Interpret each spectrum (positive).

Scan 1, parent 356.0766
{227.0335, 100} [C5H11N2O6S+], {76.0394, 73} [C2H6NO2+], {130.0500, 43} [C5H8NO3+], {84.0446, 39} [C4H6NO+], {181.0278, 36} [C4H9N2O4S+], {356.0760, 34} [precursor], {124.0064, 24} [C2H6NO3S+], {281.0439, 23} [C8H13N2O7S+], {293.0443, 14} [C9H13N2O7S+], {209.0227, 12} [C5H9N2O5S+], {339.0481, 7} [C10H15N2O9S+], {173.0921, 6} [C7H13N2O3+], {218.0123, 6} [C7H8NO5S+], {56.0496, 5} [C3H6N+]
Interpretation: Likely Glutathionesulfonic acid, NC(CCC(=O)NC(CS(=O)(=O)O)C(=O)NCC(=O)O)C(=O)O or a close isomer (C10H17N3O9S, [M+H]+). Likely class: Carboxylic acids and derivatives. tR 0.9 min.
Ranked candidates for C10H17N3O9S [M+H]+: 0.73 Glutathionesulfonic acid, NC(CCC(=O)NC(CS(=O)(=O)O)C(=O)NCC(=O)O)C(=O)O; 0.27 other

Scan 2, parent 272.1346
{153.0659, 100}, {93.0548, 81} [C3H9O3+], {91.0392, 56} [C3H7O3+], {163.0600, 55} [C6H11O5+], {85.0285, 39} [C4H5O2+], {145.0496, 32} [C6H9O4+], {197.0555, 29}, {169.0431, 26}, {127.0391, 23} [C6H7O3+], {228.1166, 23}, {75.0441, 21} [C3H7O2+], {97.0287, 18} [C5H5O2+], {61.0285, 16} [C2H5O2+], {57.0337, 15} [C3H5O+]
Interpretation: Likely formula C9H18O8 ([M+NH4]+, ion C9H22NO8+). tR 0.9 min.
Ranked candidates for C9H18O8 [M+NH4]+: 0.18 2-(alpha-galactosyl)glycerol, OCC(CO)OC1OC(CO)C(O)C(O)C1O; 0.08 OCC(O)COC1OC(CO)C(O)C(O)C1O; 0.74 other

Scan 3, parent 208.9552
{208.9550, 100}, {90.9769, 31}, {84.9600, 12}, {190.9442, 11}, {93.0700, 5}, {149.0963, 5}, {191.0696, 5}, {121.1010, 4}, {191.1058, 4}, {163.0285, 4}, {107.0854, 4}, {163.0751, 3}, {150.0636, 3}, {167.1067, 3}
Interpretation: Reads as inorganic or metal-containing ion. This scan alone may not settle the call. tR 0.8 min.

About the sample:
Study organism: Cyanobacteria
Instrument: Q Exactive
Study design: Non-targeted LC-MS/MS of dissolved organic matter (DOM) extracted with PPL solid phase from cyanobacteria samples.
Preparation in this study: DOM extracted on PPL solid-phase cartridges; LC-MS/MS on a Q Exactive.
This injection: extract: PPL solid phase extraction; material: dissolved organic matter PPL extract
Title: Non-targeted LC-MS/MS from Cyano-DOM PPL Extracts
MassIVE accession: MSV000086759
